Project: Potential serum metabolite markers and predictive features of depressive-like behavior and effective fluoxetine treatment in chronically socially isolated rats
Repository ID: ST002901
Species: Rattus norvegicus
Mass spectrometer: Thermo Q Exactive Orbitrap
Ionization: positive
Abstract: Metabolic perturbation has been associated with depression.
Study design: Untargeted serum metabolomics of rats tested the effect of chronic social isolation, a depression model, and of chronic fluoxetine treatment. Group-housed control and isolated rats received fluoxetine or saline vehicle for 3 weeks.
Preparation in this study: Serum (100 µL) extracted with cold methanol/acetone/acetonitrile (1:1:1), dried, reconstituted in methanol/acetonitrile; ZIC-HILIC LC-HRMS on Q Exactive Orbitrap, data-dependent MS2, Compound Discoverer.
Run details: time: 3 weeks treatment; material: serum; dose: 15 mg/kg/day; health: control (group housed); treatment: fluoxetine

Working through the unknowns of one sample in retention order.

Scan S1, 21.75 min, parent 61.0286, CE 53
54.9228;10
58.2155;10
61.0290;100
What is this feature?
Composition C2H5O2+; not identified further. May be an in-source fragment. The spectrum may be mixed.

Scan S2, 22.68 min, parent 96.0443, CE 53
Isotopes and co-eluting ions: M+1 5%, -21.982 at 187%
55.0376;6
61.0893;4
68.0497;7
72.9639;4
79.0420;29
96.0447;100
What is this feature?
[M+H]+ of C5H5NO; best candidate, uncertain: Pyridine-N-oxide, [O-][n+]1ccccc1.
Fragment ions: 96.0447 = C5H6NO+ precursor | 79.0420 = C5H5N+• | 68.0497 = C4H6N+ (CO lost)
Chance of each structure for C5H5NO [M+H]+: Pyridine-N-oxide, [O-][n+]1ccccc1 (54%) | N-cyclopenta-2,4-dien-1-ylidenehydroxylamine, ON=C1C=CC=C1 (10%) | other (36%)

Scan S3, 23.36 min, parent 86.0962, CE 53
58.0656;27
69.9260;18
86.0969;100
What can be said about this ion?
Composition C5H12N+; not identified further. This scan alone may not settle the call. The spectrum may be mixed.
Fragment ions: 86.0969 = C5H12N+ precursor | 58.0656 = C3H8N+ (C2H4 lost)
Chance of each structure: N,N-dimethylcyclopropanamine, CN(C)C1CC1 as [M+H]+ (7%) | 2-ethyl-3-methylaziridine, CCC1NC1C as [M+H]+ (4%) | 1-(dimethylamino)propan-2-ol, CC(O)CN(C)C as [M+H-H2O]+ (3%) | other (86%)
